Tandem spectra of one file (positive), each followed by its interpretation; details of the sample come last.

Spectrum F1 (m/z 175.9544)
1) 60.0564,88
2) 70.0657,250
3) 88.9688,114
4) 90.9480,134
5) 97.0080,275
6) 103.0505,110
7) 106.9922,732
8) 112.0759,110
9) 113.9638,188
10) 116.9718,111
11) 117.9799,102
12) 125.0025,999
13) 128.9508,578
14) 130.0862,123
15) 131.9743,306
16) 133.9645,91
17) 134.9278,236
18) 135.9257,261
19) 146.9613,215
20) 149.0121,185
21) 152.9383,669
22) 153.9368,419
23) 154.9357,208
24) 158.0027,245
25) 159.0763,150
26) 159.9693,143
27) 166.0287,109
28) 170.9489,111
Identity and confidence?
No confident formula. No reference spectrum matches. tR 0.3 min.

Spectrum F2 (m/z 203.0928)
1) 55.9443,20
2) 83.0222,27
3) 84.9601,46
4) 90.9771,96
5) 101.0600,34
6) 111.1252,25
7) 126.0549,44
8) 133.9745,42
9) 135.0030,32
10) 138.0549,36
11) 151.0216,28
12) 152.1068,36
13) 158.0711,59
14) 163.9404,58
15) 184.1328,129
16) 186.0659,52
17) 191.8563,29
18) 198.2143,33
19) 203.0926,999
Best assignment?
Mass differences fit NH3 to 186.0659, CH3NO to 158.0711. By mass alone: 158.0711 C9H8N3+, 126.0549 C6H8NO2+, 101.0600 C5H9O2+. No confident formula. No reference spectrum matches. tR 0.3 min.

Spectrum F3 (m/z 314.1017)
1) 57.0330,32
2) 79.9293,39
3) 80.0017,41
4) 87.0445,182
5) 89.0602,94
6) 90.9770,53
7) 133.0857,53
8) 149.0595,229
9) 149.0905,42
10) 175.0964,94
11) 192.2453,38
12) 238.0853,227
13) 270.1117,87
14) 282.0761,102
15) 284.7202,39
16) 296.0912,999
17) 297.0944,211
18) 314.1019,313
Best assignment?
C17H16NO5+; most likely C17H15NO5 as [M+H]+. No structure assigned. tR 1.9 min.
Fragment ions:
- 87.0445 C4H7O2+
- 149.0595 C9H9O2+
- 270.1117 C16H16NO3+
- 282.0761 C16H12NO4+
- 296.0912 C17H14NO4+
- 314.1019 C17H16NO5+ (precursor)

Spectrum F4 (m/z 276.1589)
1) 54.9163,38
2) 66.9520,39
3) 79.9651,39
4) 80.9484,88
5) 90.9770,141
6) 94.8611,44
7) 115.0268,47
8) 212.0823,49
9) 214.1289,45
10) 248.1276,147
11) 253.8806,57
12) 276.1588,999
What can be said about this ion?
Tentative composition C16H22NO3+. tR 2.1 min.

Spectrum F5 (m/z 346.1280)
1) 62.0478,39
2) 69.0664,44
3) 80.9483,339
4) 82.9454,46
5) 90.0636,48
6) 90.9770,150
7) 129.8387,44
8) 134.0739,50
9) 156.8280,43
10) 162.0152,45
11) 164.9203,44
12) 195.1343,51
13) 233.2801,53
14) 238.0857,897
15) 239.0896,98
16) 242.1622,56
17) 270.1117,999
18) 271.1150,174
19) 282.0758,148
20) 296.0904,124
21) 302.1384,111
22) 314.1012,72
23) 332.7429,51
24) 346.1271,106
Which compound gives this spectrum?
Tentative composition C18H20NO6+. This spectrum alone may not be enough to confirm it. tR 2.2 min.
Fragment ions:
- 238.0857 C15H12NO2+
- 270.1117 C16H16NO3+
- 282.0758 C16H12NO4+
- 302.1384 C17H20NO4+
- 314.1012 C17H16NO5+
- 346.1271 C18H20NO6+ (precursor)

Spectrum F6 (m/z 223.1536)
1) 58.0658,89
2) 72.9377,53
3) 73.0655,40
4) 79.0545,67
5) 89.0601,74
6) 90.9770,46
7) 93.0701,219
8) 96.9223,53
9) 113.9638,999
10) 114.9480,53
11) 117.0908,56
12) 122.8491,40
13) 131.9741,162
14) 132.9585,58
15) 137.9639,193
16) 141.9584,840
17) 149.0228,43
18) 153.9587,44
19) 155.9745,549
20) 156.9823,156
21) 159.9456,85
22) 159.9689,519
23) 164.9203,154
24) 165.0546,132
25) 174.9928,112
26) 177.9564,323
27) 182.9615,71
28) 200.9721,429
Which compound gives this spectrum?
Tentative composition C10H23O5+. Some main peaks are unassigned, so the spectrum may be mixed. tR 2.3 min.

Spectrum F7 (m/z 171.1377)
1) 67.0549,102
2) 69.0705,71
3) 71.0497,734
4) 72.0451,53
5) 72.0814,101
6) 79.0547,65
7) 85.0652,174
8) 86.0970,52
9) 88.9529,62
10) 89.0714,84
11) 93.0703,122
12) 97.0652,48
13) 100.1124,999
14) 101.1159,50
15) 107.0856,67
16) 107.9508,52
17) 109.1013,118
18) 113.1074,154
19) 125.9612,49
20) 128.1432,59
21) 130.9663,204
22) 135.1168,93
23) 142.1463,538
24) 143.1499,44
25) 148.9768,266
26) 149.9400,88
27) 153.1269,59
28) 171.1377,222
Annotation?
C10H19O2+; most likely C10H18O2 as [M+H]+. No structure assigned. Some main peaks are unassigned, so the spectrum may be mixed. tR 2.3 min.

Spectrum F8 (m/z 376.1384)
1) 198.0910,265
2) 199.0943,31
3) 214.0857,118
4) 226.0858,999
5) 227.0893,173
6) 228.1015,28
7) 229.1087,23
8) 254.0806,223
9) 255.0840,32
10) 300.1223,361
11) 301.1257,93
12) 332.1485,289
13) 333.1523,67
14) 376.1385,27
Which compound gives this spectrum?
C19H22NO7+; most likely C19H21NO7 as [M+H]+. No structure assigned. tR 2.5 min.
Fragment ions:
- 198.0910 C13H12NO+
- 214.0857 C13H12NO2+
- 226.0858 C14H12NO2+
- 254.0806 C15H12NO3+
- 300.1223 C17H18NO4+
- 332.1485 C18H22NO5+
- 376.1385 C19H22NO7+ (precursor)

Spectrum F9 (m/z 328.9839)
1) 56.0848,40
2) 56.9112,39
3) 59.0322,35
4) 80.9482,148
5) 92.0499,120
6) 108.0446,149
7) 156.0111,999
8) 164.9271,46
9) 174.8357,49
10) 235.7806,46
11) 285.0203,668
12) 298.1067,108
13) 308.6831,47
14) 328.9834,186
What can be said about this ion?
By mass alone: 108.0446 C6H6NO+, 92.0499 C6H6N+. No confident formula. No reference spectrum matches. tR 2.8 min.

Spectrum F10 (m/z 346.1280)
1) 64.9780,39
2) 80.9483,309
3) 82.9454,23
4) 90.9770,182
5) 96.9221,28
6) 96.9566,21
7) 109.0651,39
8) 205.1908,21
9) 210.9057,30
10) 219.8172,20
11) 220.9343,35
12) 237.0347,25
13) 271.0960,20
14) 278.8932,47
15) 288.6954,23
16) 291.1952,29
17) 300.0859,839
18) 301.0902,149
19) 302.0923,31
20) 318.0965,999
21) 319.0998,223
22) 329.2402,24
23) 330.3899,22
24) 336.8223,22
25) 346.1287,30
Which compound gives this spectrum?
C18H20NO6+; most likely C18H19NO6 as [M+H]+. No structure assigned. This ion alone may not settle the call. tR 3.3 min.
Fragment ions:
- 300.0859 C16H14NO5+
- 318.0965 C16H16NO6+
- 346.1287 C18H20NO6+ (precursor)

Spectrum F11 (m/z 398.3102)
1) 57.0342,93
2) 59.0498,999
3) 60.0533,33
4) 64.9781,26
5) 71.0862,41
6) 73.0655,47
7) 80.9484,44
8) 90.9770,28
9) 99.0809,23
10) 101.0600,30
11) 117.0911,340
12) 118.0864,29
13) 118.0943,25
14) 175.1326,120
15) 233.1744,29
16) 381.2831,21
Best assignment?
Tentatively COC(C)COC(C)COC(C)COC(C)COC(C)COC(C)CO or a related isomer (C19H40O7, [M+NH4]+). Class: Organooxygen compounds. tR 3.8 min.
Ranked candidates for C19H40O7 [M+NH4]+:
- COC(C)COC(C)COC(C)COC(C)COC(C)COC(C)CO: 6%
- COCC(C)OCC(C)OCC(C)OCC(C)OCC(C)OCC(C)O: 4%
- none of these: 90%
Fragment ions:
- 57.0342 C3H5O+
- 59.0498 C3H7O+
- 71.0862 C5H11+
- 73.0655 C4H9O+
- 117.0911 C6H13O2+
- 175.1326 C9H19O3+

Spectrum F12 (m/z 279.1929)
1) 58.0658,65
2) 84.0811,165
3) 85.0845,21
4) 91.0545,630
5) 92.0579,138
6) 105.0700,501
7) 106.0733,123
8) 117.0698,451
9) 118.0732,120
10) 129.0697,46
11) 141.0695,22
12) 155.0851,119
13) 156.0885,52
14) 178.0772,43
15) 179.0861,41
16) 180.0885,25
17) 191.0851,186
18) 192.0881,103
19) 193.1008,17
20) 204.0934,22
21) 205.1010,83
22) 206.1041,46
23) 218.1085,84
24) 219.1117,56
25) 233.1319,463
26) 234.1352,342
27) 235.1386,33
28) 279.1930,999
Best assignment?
Ion formula C20H24N+; adduct and structure open. The selected precursor is its M+1 isotope peak. tR 3.8 min.

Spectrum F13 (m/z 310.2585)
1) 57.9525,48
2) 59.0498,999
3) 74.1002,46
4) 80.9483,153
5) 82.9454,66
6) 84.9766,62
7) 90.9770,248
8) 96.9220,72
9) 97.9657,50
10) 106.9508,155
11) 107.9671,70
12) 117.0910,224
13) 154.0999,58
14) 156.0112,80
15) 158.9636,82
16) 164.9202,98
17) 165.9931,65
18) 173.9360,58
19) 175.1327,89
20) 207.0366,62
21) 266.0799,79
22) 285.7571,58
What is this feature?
Tentative composition C15H36NO5+. This ion alone may not settle the call. tR 3.9 min.
Fragment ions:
- 59.0498 C3H7O+
- 117.0910 C6H13O2+

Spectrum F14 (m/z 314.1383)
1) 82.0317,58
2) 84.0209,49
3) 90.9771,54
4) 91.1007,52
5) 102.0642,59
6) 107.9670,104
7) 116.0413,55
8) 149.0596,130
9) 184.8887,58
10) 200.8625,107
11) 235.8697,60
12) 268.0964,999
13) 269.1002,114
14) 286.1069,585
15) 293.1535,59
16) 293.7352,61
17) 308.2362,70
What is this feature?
Tentatively Coumarin 314, CCOC(=O)c1cc2cc3c4c(c2oc1=O)CCCN4CCC3 (C18H19NO4, [M+H]+). This scan alone may not settle the call. tR 6.8 min.
Ranked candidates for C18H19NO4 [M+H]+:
- Coumarin 314, CCOC(=O)c1cc2cc3c4c(c2oc1=O)CCCN4CCC3: 52%
- none of these: 48%
Fragment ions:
- 149.0596 C9H9O2+
- 268.0964 C16H14NO3+
- 286.1069 C16H16NO4+

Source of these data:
Instrument: Q Exactive
Run type: pooled QC
Project: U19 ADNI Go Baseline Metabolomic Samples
